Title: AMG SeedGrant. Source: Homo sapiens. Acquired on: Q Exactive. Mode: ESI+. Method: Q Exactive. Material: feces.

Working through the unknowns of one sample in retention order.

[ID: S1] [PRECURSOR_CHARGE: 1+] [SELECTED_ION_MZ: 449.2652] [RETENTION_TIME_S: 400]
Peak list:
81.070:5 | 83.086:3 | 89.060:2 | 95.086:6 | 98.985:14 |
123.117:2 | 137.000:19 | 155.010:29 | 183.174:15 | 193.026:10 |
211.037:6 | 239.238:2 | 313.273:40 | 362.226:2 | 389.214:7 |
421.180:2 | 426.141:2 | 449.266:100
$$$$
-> Fragments with one fitting formula: 123.117 C9H15+, 95.086 C7H11+, 89.060 C4H9O2+, 83.086 C6H11+, 81.070 C6H9+. No formula scored well. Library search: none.

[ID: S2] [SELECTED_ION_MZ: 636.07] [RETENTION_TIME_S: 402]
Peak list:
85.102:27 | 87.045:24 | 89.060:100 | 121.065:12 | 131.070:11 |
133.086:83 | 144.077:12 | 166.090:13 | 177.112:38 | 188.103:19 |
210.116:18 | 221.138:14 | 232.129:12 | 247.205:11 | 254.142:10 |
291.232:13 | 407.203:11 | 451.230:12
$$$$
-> Fragments with one fitting formula: 144.077 C5H10N3O2+, 133.086 C6H13O3+, 131.070 C6H11O3+, 121.065 C8H9O+, 89.060 C4H9O2+, 87.045 C4H7O2+, 85.102 C6H13+. No formula scored well. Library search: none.

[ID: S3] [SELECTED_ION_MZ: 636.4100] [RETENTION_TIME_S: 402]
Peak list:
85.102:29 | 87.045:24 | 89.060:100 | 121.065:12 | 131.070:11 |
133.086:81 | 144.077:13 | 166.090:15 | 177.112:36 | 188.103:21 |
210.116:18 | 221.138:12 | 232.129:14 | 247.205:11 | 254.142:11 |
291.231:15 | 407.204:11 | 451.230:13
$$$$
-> Fragments with one fitting formula: 144.077 C5H10N3O2+, 133.086 C6H13O3+, 131.070 C6H11O3+, 121.065 C8H9O+, 89.060 C4H9O2+, 87.045 C4H7O2+, 85.102 C6H13+. No formula scored well. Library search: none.

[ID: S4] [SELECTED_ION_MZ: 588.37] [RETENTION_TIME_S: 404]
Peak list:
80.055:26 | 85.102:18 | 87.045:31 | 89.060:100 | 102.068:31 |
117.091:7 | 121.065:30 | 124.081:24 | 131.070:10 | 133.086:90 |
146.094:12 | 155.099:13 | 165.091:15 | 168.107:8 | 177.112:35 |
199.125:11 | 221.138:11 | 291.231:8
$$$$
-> Fragments with one fitting formula: 133.086 C6H13O3+, 131.070 C6H11O3+, 121.065 C8H9O+, 117.091 C6H13O2+, 89.060 C4H9O2+, 87.045 C4H7O2+, 85.102 C6H13+. No formula scored well. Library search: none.

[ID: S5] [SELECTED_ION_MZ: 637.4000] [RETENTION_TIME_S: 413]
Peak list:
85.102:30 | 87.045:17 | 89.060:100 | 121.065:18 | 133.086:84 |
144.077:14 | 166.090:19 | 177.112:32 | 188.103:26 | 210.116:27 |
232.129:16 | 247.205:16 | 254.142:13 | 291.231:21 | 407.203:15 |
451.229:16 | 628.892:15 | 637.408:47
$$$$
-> Fragments with one fitting formula: 144.077 C5H10N3O2+, 133.086 C6H13O3+, 121.065 C8H9O+, 89.060 C4H9O2+, 87.045 C4H7O2+, 85.102 C6H13+. No formula scored well. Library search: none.

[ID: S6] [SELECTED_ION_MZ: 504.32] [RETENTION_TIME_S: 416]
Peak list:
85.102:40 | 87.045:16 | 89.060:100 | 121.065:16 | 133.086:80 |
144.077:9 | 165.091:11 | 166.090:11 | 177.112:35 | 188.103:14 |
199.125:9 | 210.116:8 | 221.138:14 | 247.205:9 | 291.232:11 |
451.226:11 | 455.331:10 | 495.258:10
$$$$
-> Fragments with one fitting formula: 144.077 C5H10N3O2+, 133.086 C6H13O3+, 121.065 C8H9O+, 89.060 C4H9O2+, 87.045 C4H7O2+, 85.102 C6H13+. No formula scored well. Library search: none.

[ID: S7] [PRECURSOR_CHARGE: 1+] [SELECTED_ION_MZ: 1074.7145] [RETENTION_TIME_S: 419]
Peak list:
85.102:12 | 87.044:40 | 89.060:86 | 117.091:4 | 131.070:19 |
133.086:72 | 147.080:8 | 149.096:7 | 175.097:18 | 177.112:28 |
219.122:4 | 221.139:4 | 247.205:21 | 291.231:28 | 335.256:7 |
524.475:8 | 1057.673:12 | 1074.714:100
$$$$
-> Fragments with one fitting formula: 149.096 C10H13O+, 133.086 C6H13O3+, 131.070 C6H11O3+, 89.060 C4H9O2+, 87.044 C4H7O2+, 85.102 C6H13+. No formula scored well. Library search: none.

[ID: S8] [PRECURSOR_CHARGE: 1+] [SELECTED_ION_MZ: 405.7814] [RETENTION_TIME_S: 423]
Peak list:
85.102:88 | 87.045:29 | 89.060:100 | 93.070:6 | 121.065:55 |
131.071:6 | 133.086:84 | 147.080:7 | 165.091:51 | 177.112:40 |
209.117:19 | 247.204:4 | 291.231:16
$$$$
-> Fragments with one fitting formula: 131.071 C6H11O3+, 121.065 C8H9O+, 93.070 C7H9+, 89.060 C4H9O2+, 87.045 C4H7O2+, 85.102 C6H13+. No formula scored well. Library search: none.

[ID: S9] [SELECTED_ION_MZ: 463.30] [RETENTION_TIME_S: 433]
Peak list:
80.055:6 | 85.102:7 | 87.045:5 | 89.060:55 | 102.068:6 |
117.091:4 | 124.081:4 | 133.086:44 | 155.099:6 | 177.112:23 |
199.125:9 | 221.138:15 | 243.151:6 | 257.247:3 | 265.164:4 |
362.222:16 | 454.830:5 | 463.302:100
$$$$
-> Fragments with one fitting formula: 133.086 C6H13O3+, 117.091 C6H13O2+, 89.060 C4H9O2+, 87.045 C4H7O2+, 85.102 C6H13+. No formula scored well. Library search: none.

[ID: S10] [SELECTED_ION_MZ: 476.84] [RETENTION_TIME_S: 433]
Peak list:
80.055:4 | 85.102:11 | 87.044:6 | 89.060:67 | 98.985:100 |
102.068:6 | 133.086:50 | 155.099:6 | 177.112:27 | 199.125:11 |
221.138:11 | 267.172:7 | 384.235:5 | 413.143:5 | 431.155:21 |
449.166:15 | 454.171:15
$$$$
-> Fragments with one fitting formula: 133.086 C6H13O3+, 89.060 C4H9O2+, 87.044 C4H7O2+, 85.102 C6H13+. No formula scored well. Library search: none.

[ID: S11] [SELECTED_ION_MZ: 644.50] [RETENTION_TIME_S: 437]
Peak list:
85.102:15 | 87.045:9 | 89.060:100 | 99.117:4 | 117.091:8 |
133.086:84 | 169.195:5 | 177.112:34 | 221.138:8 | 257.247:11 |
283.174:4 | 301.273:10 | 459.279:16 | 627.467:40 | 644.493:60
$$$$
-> Fragments with one fitting formula: 169.195 C12H25+, 133.086 C6H13O3+, 117.091 C6H13O2+, 89.060 C4H9O2+, 87.045 C4H7O2+, 85.102 C6H13+. No formula scored well. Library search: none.

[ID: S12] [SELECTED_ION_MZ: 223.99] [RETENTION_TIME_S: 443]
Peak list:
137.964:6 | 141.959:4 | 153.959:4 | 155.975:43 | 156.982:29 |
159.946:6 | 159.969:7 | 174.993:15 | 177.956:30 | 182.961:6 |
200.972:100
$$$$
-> Reads as inorganic or metal-containing ion. Confidence 0.80.

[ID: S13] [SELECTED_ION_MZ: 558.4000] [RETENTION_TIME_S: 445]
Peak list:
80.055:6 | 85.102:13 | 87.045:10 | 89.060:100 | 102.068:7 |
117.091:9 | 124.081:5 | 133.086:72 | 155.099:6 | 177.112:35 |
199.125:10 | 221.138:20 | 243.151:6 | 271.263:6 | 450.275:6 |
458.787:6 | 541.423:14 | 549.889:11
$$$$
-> Fragments with one fitting formula: 133.086 C6H13O3+, 117.091 C6H13O2+, 89.060 C4H9O2+, 87.045 C4H7O2+, 85.102 C6H13+. No formula scored well. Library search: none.

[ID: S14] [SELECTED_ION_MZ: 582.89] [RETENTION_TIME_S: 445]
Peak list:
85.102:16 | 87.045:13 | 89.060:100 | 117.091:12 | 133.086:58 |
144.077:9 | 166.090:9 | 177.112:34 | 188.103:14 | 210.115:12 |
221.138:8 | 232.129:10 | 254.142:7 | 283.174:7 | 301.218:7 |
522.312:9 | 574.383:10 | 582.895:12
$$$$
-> Fragments with one fitting formula: 144.077 C5H10N3O2+, 133.086 C6H13O3+, 117.091 C6H13O2+, 89.060 C4H9O2+, 87.045 C4H7O2+, 85.102 C6H13+. No formula scored well. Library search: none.

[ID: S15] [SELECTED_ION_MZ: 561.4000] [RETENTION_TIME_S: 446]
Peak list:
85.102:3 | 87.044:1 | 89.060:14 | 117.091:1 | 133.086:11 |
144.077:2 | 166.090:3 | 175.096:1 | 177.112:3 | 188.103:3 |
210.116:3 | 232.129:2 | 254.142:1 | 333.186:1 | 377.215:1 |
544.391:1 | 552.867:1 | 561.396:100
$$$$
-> Fragments with one fitting formula: 144.077 C5H10N3O2+, 133.086 C6H13O3+, 117.091 C6H13O2+, 89.060 C4H9O2+, 87.044 C4H7O2+, 85.102 C6H13+. No formula scored well. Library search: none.
